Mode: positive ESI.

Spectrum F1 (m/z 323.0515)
323.0527;2.9[C14H15N2O3S2+ precursor] 280.0660;1.6 279.0627;6.7[C13H15N2OS2+] 277.0465;1.2 248.0202;1.2 245.0747;2.9 236.0205;2.6 233.0747;3.2 232.0673;1.1 224.0198;1.7 224.0013;1.3 223.0076;1.7 222.0048;12.5[C10H8NOS2+] 221.0554;4.1 220.0623;13.7 219.0592;100.0[C11H11N2OS+] 206.0284;1.4 204.0479;2.0 192.0479;3.2 191.0379;4.9 190.0327;28.7[C10H8NOS+] 180.0292;2.1 179.0360;4.5 178.0325;41.6[C9H8NOS+] 172.0430;2.4 147.0309;1.2 146.0274;15.2[C5H8NO2S+] 128.9829;3.0 128.0531;2.1 126.0375;4.7[C6H8NS+] 120.0449;2.5 114.0376;2.2 102.0551;5.6[C4H8NO2+] 102.0375;15.1[C4H8NS+] 100.0217;9.4[C4H6NS+] 90.0375;2.3
What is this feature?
[M+H]+ of C14H14N2O3S2; a weak lead is CN1C(C(=O)O)CSC1c1csc(-c2ccccc2O)n1 or something close to it. Estimated probability 0.52. tR 885 s.
Possible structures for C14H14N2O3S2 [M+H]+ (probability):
  CN1C(C(=O)O)CSC1c1csc(-c2ccccc2O)n1, p=0.50
  not listed, p=0.50

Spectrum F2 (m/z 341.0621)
339.2079;1.1 326.1292;1.6 294.0261;1.3 279.0632;1.1 276.0163;4.0 248.0202;1.8 225.0230;1.5 225.0060;1.2 224.0201;11.0[C10H10NOS2+] 224.0008;9.5[C9H6NO4S+] 223.0094;16.6 222.0047;100.0[C10H8NOS2+] 208.0434;1.1 207.0329;1.4 193.0513;2.5 193.0363;1.2 192.0479;20.1[C10H10NOS+] 192.0287;2.8 191.0395;21.9[C10H9NOS+•] 190.0326;57.3[C10H8NOS+] 189.0251;1.1 179.0358;1.0 178.0326;7.3[C9H8NOS+] 144.0118;1.2 120.0446;1.2 100.0219;2.3 88.0215;1.6
What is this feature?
Likely formula C14H16N2O4S2 ([M+H]+, ion C14H17N2O4S2+). Estimated probability 0.89. tR 888 s.

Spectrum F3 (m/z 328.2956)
328.2977;2.0[C18H38N3O2+ precursor] 311.2701;1.5 310.2859;1.8 299.1322;1.7 263.9056;1.6 243.2440;1.1 228.2233;2.5 227.2202;17.0 226.2171;100.0[C14H28NO+] 225.2344;1.1 191.0372;1.3 190.0330;1.0 86.0602;12.8[C4H8NO+]
What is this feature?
Likely formula C18H37N3O2 ([M+H]+, ion C18H38N3O2+). Estimated probability 0.89. tR 900 s.
Possible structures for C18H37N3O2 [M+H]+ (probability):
  CCCCCCCCCCCC(=O)NCCNCCNC(C)=O (in silico), p=0.20
  not listed, p=0.80

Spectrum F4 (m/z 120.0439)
120.0446;15.9[C7H6NO+ precursor] 110.0606;2.2 96.9959;2.1 93.0528;6.4 92.0496;100.0[C6H6N+] 78.9843;4.2 72.0808;1.4 66.0417;4.1 66.0341;1.0 65.0385;90.4[C5H5+]
Best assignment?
Likely 2-Aminobenzoic acid, Nc1ccccc1C(=O)O or a close isomer (C7H7NO2, [M+H-H2O]+). Estimated probability 0.75. tR 915 s.
Possible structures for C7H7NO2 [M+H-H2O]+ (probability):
  2-Aminobenzoic acid, Nc1ccccc1C(=O)O, p=0.47
  not listed, p=0.53

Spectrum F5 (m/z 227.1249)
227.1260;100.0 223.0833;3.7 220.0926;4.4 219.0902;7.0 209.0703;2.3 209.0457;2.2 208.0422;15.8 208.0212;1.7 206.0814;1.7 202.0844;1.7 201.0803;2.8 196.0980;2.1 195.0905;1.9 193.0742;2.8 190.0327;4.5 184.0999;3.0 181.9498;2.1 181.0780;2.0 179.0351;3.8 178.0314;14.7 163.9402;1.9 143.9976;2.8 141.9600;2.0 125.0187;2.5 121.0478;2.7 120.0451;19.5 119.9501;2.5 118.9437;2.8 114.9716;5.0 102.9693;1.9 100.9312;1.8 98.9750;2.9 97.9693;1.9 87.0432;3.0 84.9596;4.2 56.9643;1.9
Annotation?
Best ion formula, uncertain: C10H20NaO4+. A better scan would help confirm this. tR 955 s.

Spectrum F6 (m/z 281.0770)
281.0788;8.6[C13H17N2OS2+ precursor] 279.1865;11.7 255.2525;4.9 254.2485;58.7 239.1530;2.7 238.1477;12.0 237.1392;2.6 226.2177;2.0 224.2379;5.1 222.1156;3.8 221.0745;2.8 212.2380;16.8 199.2245;2.3 198.2221;29.8 195.0921;6.7[C13H11N2+] 192.0285;5.0 191.0361;14.5 190.0325;100.0[C10H8NOS+] 188.0947;4.1 182.0845;2.4 180.0478;6.3[C9H10NOS+] 175.0867;2.1 162.0414;6.0[C6H12NS2+] 129.0561;4.1 128.0530;31.6[C6H10NS+] 120.0447;3.9 115.0454;4.3 103.0409;2.0 102.0376;32.1[C4H8NS+] 100.0756;8.7[C5H10NO+] 100.0217;12.3[C4H6NS+] 86.0599;2.9 72.0804;2.0 72.0442;4.5[C3H6NO+] 70.9947;2.4 58.0648;4.6[C3H8N+]
Best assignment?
Likely formula C13H16N2OS2 ([M+H]+, ion C13H17N2OS2+). Estimated probability 0.86. tR 977 s.
Possible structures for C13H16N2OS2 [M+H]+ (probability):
  CN1CCSC1C1CSC(c2ccccc2O)=N1, p=0.28
  CC1CSC(C2CSC(c3ccccc3O)=N2)N1 (in silico), p=0.03
  not listed, p=0.69

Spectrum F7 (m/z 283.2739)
283.2750;6.8[C17H35N2O+ precursor] 281.2021;100.0 281.0776;2.2 256.2556;1.8 255.2800;1.4 255.2523;16.4 254.2486;94.6[C16H32NO+] 239.1517;4.3 238.1468;12.4 226.2174;3.0 225.2409;2.6 224.2374;11.7[C15H30N+] 224.1311;2.0 213.2418;2.7 212.2381;29.3[C14H30N+] 209.1080;1.5 199.2256;7.0 198.2220;46.5[C13H28N+] 195.0925;6.7 192.0287;3.8 191.0354;5.6 190.0325;28.5 182.0840;2.0 180.0471;1.8 178.0323;2.6 162.0427;2.5 128.0533;11.5 120.0443;2.7 115.0451;2.4 102.0372;12.0 100.0760;20.5[C5H10NO+] 100.0214;1.6 86.0600;2.7 84.9599;1.5 72.0443;9.2[C3H6NO+] 58.0647;3.8
Annotation?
Likely formula C17H34N2O ([M+H]+, ion C17H35N2O+). Estimated probability 0.82. tR 978 s.

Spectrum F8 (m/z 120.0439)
120.0445;15.6[C7H6NO+ precursor] 110.0597;1.9 96.9956;1.7 93.0530;6.7 92.0496;100.0[C6H6N+] 78.9846;2.9 66.0420;4.7 65.0385;80.2[C5H5+]
What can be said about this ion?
Likely 2-Aminobenzoic acid, Nc1ccccc1C(=O)O or a close isomer (C7H7NO2, [M+H-H2O]+). Estimated probability 0.75. tR 1001 s.
Possible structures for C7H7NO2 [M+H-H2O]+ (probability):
  2-Aminobenzoic acid, Nc1ccccc1C(=O)O, p=0.47
  not listed, p=0.53

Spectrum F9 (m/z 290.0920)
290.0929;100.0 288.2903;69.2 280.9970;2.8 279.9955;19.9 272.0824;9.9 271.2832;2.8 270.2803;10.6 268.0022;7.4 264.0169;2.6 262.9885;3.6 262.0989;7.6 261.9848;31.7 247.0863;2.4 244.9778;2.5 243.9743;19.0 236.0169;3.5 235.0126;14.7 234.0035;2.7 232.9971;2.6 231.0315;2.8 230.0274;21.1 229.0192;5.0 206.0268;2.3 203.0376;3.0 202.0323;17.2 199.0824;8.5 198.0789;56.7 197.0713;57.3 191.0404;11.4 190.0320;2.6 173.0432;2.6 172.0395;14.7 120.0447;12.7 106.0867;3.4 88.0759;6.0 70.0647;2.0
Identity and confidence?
Ion formula C17H12N3O2+; adduct and structure open. A better scan would help confirm this. tR 1018 s.

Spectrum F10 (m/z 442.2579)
307.2172;1.0 306.2039;1.5 305.2015;2.0 305.0049;1.9 300.9488;1.6 279.9952;1.0 278.1759;5.1[C16H24NO3+] 261.9841;1.4 251.1546;1.0 192.1103;12.9 191.1069;90.1[C12H15O2+] 168.0096;1.8 149.0891;1.1 148.0841;10.0 147.0805;100.0[C10H11O+] 119.0857;4.4[C9H11+]
What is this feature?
Best ion formula, uncertain: C26H36NO5+. Estimated probability 0.89. tR 1029 s.

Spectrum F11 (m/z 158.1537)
158.1545;29.5[C9H20NO+ precursor] 144.0453;3.4 140.0372;4.0 132.0775;1.7 129.1151;1.9 129.0580;1.8 118.0652;4.3 117.9911;1.6 116.1076;2.0 114.9696;5.3 113.9628;2.1 106.9909;2.0 105.0729;9.7 105.0027;1.7 103.0934;3.6 102.0917;100.0[C5H12NO+] 100.0762;4.8[C5H10NO+] 96.9983;1.9 90.9479;4.4 89.9417;2.9 87.0627;13.2 86.9911;2.4 84.9605;20.0 83.9759;3.5 74.9308;8.0 74.0598;5.1[C3H8NO+] 72.9880;2.6 72.9370;7.0 69.0687;1.6 68.9818;3.6 67.0536;3.0 66.0182;1.7 59.0317;4.1 57.0696;8.4[C4H9+] 56.9652;1.8 55.9347;5.4
Annotation?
Likely formula C9H19NO ([M+H]+, ion C9H20NO+). Estimated probability 0.77. tR 1051 s.

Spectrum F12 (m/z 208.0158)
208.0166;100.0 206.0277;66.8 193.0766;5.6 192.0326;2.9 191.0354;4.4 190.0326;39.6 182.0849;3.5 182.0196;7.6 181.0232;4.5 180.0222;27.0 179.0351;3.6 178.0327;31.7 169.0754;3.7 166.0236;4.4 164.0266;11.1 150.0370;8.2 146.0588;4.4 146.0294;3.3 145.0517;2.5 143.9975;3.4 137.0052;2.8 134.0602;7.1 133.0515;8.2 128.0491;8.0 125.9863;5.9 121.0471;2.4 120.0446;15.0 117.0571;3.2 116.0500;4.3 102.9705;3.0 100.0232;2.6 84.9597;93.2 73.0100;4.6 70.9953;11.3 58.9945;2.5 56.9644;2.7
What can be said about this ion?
Ion formula C10H7ClNO2+; adduct and structure open. A better scan would help confirm this. Much of the strong signal is not assigned to this ion. tR 1066 s.

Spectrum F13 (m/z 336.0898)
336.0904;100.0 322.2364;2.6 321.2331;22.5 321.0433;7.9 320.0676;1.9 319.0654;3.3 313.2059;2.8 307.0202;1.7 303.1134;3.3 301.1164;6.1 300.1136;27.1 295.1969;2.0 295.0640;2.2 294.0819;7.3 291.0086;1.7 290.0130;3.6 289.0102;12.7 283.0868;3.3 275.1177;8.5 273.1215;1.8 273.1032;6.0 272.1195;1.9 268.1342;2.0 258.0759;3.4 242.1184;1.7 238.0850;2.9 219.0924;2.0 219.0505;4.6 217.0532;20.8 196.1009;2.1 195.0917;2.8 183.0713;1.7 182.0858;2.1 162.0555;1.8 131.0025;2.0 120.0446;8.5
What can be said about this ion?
Best ion formula, uncertain: C19H15ClN3O+. tR 1087 s.

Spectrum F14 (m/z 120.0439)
120.0445;13.5[C7H6NO+ precursor] 110.0607;1.7 96.9953;2.9 93.0528;7.4 92.0497;100.0[C6H6N+] 78.9848;4.6 72.0805;2.3 66.0420;5.2 66.0331;1.2 65.0386;91.4[C5H5+]
What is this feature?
Likely 2-Aminobenzoic acid, Nc1ccccc1C(=O)O or a close isomer (C7H7NO2, [M+H-H2O]+). Estimated probability 0.75. tR 1088 s.
Possible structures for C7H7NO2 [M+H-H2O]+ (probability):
  2-Aminobenzoic acid, Nc1ccccc1C(=O)O, p=0.47
  not listed, p=0.53

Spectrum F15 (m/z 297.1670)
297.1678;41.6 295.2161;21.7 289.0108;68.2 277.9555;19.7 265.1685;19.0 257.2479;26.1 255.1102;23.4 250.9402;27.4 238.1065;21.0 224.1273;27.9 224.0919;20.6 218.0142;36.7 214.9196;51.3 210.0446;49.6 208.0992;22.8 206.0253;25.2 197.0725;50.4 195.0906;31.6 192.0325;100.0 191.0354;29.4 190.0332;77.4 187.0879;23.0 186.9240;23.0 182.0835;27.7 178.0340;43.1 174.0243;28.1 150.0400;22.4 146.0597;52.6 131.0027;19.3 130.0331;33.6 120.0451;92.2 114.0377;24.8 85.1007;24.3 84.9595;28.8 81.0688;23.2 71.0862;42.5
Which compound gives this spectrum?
Ion formula C14H26NaO5+; adduct and structure open. Another ion of the same compound would help confirm this. Much of the strong signal is not assigned to this ion. tR 1097 s.

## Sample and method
Source: Pseudomonas protegens
Mass spectrometer: maXis
Preparation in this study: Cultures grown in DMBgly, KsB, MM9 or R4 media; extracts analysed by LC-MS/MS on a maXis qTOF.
Medium: DMBgly
Strain: Pf5
Dataset: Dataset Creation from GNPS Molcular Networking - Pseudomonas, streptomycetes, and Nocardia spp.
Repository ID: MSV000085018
